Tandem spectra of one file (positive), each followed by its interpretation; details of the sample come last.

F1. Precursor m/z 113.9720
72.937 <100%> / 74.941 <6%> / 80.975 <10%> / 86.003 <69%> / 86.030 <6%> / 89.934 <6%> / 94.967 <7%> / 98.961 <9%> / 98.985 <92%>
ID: Likely inorganic or metal-containing ion. (p = 0.80). Retention 12.0 min.

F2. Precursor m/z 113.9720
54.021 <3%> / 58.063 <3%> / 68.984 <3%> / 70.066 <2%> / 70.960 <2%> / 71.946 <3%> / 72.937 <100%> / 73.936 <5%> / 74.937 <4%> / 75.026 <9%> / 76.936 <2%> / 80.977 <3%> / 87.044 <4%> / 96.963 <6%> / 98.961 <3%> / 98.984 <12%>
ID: Likely inorganic or metal-containing ion. (p = 0.80). Retention 12.6 min.

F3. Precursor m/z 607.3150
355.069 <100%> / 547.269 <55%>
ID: Likely siloxane background ion. (p = 0.95). Retention 10.8 min.

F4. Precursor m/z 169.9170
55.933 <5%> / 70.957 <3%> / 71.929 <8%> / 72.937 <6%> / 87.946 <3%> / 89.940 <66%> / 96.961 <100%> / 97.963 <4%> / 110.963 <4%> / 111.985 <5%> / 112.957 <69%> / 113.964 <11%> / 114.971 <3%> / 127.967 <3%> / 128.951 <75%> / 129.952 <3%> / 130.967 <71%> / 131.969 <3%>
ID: Likely inorganic or metal-containing ion. (p = 0.80). Retention 12.2 min.

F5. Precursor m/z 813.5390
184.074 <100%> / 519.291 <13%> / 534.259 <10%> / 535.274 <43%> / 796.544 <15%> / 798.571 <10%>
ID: Likely siloxane background ion. A better scan would help confirm this. (p = 0.93). Retention 10.1 min.

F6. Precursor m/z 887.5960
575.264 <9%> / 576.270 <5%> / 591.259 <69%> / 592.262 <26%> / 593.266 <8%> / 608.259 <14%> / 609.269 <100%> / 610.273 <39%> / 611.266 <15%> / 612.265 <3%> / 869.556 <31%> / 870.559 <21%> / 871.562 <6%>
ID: Likely siloxane background ion. A better scan would help confirm this. (p = 0.93). Retention 11.0 min.

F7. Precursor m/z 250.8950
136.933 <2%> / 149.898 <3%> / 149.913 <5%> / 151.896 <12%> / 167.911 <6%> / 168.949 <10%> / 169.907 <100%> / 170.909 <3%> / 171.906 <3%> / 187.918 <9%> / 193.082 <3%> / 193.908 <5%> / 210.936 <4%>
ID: Likely inorganic or metal-containing ion. (p = 0.80). Retention 11.7 min.

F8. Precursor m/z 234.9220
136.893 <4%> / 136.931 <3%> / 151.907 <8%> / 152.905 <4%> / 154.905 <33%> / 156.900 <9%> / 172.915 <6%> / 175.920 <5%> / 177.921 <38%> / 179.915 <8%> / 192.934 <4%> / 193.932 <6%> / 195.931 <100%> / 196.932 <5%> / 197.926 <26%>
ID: Likely inorganic or metal-containing ion. (p = 0.80). Retention 11.6 min.

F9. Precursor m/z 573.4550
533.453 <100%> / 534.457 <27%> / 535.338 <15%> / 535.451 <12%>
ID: Likely siloxane background ion. A better scan would help confirm this. (p = 0.93). Retention 10.7 min.

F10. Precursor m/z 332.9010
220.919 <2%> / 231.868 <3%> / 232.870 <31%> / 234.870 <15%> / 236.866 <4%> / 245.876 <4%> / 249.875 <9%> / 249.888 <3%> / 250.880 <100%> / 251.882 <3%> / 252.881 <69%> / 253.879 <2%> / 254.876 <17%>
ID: Likely inorganic or metal-containing ion. (p = 0.80). Retention 11.7 min.

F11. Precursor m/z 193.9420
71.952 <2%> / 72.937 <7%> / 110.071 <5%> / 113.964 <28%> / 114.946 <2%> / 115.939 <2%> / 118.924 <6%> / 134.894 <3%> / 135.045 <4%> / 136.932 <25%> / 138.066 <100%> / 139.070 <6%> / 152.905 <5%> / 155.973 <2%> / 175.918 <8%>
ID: Likely inorganic or metal-containing ion. (p = 0.80). Retention 12.1 min.

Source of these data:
Sample origin: Camellia sinensis
Material: green tea
Project: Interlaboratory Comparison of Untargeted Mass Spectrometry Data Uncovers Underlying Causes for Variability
Tags: natural products, green tea, comparison
Accession: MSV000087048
